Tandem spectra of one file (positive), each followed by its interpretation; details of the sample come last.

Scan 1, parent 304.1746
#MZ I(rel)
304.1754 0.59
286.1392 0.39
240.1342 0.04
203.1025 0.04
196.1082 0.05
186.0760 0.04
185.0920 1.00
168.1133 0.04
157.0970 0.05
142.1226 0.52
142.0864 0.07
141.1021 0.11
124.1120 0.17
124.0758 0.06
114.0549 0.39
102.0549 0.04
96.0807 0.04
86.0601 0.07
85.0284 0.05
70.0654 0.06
Precursor loses C6H10O5 to 142.1226, C6H12O6 to 124.1120. Small ions: 157.0970 C7H13N2O2+, 142.1226 C8H16NO+, 142.0864 C7H12NO2+, 141.1021 C7H13N2O+, 124.1120 C8H14N+, 124.0758 C7H10NO+, 114.0549 C5H8NO2+, 86.0601 C4H8NO+, 70.0654 C4H8N+. No formula scored well. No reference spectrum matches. Elutes at 1.0 min.

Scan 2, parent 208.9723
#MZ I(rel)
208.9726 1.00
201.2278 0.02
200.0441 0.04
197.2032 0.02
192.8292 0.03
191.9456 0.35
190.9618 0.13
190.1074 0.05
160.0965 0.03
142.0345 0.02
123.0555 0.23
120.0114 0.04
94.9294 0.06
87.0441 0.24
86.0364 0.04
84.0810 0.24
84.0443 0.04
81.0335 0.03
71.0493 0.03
Reads as inorganic or metal-containing ion. A better scan would help confirm this. Elutes at 1.1 min.

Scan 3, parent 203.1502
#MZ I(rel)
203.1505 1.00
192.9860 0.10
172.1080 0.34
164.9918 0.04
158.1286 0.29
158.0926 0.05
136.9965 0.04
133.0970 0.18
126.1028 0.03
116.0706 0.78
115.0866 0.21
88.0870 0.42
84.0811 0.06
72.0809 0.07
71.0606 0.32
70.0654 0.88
Tentatively Symmetric dimethylarginine, CN=C(NC)NCCCC(N)C(=O)O (C8H18N4O2, [M+H]+). Class: Carboxylic acids and derivatives. Elutes at 1.0 min.
Peak assignments: 70.0654 C4H8N+; 71.0606 C3H7N2+; 72.0809 C4H10N+; 84.0811 C5H10N+; 88.0870 C3H10N3+; 115.0866 C5H11N2O+ loss of C3H8N2O; 116.0706 C5H10NO2+ loss of C3H9N3; 133.0970 C5H13N2O2+ loss of C3H6N2; 158.0926 C6H12N3O2+ loss of C2H7N; 158.1286 C7H16N3O+ loss of CH3NO; 172.1080 C7H14N3O2+ loss of CH5N; 203.1505 C8H19N4O2+ precursor
Ranked candidates for C8H18N4O2 [M+H]+: Symmetric dimethylarginine, CN=C(NC)NCCCC(N)C(=O)O, p=0.52; N,N-dimethylarginine, [H]N=C(NCCCC(N)C(=O)O)N(C)C, p=0.12; not listed, p=0.36

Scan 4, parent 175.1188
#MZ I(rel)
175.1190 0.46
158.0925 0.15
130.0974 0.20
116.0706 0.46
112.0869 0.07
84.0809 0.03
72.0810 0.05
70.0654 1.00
[M+H]+ of C6H14N4O2, probably Arginine, NC(N)=NCCCC(N)C(=O)O. Class: Carboxylic acids and derivatives. Elutes at 1.0 min.
Peak assignments: 70.0654 C4H8N+; 72.0810 C4H10N+; 112.0869 C5H10N3+ loss of CH5NO2; 116.0706 C5H10NO2+ loss of CH5N3; 130.0974 C5H12N3O+ loss of CH3NO; 158.0925 C6H12N3O2+ loss of NH3; 175.1190 C6H15N4O2+ precursor
Ranked candidates for C6H14N4O2 [M+H]+: Arginine, NC(N)=NCCCC(N)C(=O)O, p=0.84; not listed, p=0.16

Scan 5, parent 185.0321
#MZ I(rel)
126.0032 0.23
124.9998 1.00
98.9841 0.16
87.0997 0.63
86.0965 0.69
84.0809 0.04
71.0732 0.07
Best ion formula, uncertain: C5H10KN2O3+. This ion alone may not settle the call. Elutes at 1.1 min.

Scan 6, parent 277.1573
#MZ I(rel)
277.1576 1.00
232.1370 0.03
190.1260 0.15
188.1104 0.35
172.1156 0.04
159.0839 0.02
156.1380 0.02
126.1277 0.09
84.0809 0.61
Best ion formula, uncertain: C12H25N2O3S+. Class: Carboxylic acids and derivatives. Elutes at 1.1 min.
Peak assignments: 84.0809 C5H10N+; 126.1277 C8H16N+; 159.0839 C8H15OS+; 172.1156 C9H18NS+; 188.1104 C9H18NOS+ loss of C3H7NO2; 190.1260 C9H20NOS+ loss of C3H5NO2; 232.1370 C11H22NO2S+ loss of CH3NO; 277.1576 C12H25N2O3S+ precursor

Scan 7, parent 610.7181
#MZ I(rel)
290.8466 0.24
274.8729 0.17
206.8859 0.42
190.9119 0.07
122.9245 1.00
Reads as inorganic or metal-containing ion. Elutes at 1.0 min.

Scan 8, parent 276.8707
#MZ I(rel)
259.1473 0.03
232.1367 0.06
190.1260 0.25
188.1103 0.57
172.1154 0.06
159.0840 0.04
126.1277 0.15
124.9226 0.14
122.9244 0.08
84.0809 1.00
Reads as inorganic or metal-containing ion. A better scan would help confirm this. Elutes at 1.0 min.

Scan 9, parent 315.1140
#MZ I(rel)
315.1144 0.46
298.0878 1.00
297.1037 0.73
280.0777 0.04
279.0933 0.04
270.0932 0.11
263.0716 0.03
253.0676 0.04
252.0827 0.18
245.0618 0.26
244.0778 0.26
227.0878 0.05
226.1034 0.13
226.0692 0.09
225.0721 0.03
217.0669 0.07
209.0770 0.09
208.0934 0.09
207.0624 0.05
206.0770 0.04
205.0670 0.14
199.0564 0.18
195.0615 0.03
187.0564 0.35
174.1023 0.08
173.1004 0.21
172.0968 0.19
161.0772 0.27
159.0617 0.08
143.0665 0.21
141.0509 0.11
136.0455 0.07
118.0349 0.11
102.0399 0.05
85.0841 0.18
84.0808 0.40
Precursor loses NH3 to 298.0878, H2O to 297.1037, CH3NO to 270.0932. Small ions: 172.0968 C8H14NO3+, 84.0808 C5H10N+. No formula scored well. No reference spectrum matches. Elutes at 1.1 min.

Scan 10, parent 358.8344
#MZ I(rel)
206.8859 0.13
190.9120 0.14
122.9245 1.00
Reads as inorganic or metal-containing ion. Elutes at 1.0 min.

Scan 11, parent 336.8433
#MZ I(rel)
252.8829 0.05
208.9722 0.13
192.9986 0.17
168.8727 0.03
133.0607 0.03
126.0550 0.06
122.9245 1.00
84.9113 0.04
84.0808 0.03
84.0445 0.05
Reads as inorganic or metal-containing ion. Elutes at 1.0 min.

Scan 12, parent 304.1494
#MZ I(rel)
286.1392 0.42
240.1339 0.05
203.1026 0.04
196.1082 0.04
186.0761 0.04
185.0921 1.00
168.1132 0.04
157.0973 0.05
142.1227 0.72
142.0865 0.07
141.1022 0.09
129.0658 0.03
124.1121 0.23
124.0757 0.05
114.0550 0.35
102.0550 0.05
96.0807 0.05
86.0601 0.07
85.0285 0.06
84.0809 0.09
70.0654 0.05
[M+H]+ of C12H21N3O6, probably Nicotianamine, NC(CCNC(CCN1CCC1C(=O)O)C(=O)O)C(=O)O. Class: Carboxylic acids and derivatives. Elutes at 1.1 min.
Peak assignments: 70.0654 C4H8N+; 84.0809 C5H10N+; 85.0285 C4H5O2+; 86.0601 C4H8NO+; 96.0807 C6H10N+; 102.0550 C4H8NO2+; 114.0550 C5H8NO2+; 124.0757 C7H10NO+; 124.1121 C8H14N+; 141.1022 C7H13N2O+; 142.0865 C7H12NO2+; 142.1227 C8H16NO+; 157.0973 C7H13N2O2+; 185.0921 C8H13N2O3+; 186.0761 C8H12NO4+; 196.1082 C9H14N3O2+; 240.1339 C11H18N3O3+ loss of CH2O2 + H2O; 286.1392 C12H20N3O5+ loss of H2O
Ranked candidates for C12H21N3O6 [M+H]+: Nicotianamine, NC(CCNC(CCN1CCC1C(=O)O)C(=O)O)C(=O)O, p=0.72; not listed, p=0.28

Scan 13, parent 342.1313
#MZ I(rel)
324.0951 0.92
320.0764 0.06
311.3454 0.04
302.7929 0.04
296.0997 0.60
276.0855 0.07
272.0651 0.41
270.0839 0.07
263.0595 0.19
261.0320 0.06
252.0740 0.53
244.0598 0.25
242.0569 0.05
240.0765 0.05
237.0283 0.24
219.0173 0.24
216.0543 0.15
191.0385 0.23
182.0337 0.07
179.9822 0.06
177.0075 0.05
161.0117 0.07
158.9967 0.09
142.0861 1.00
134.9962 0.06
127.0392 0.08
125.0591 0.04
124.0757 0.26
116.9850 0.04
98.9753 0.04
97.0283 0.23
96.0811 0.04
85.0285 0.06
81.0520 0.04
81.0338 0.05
Small ions: 142.0861 C7H12NO2+, 127.0392 C6H7O3+, 124.0757 C7H10NO+, 97.0283 C5H5O2+, 85.0285 C4H5O2+. No formula scored well. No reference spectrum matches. Elutes at 1.0 min.

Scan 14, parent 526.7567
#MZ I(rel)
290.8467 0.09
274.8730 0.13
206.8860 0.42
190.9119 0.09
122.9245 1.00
Reads as inorganic or metal-containing ion. Elutes at 1.0 min.

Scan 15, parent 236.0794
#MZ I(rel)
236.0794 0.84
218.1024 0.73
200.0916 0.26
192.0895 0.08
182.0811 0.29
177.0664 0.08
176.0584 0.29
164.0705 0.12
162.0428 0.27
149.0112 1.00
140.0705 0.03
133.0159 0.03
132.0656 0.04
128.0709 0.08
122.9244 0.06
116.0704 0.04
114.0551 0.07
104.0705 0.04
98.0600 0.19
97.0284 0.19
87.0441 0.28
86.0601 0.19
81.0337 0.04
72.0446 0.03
Precursor loses C2H4O2 to 176.0584. Small ions: 128.0709 C6H10NO2+, 114.0551 C5H8NO2+, 98.0600 C5H8NO+, 97.0284 C5H5O2+, 87.0441 C4H7O2+, 86.0601 C4H8NO+. No formula scored well. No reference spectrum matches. Elutes at 1.0 min.

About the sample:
Source: Solanum lycopersicum
Mass spectrometer: Q Exactive
Sample: extract: methanol-water (1:1); method: Scherzo column, positive ESI, Q Exactive; material: Roots
Title: Tomato Endophyte Positive Mode
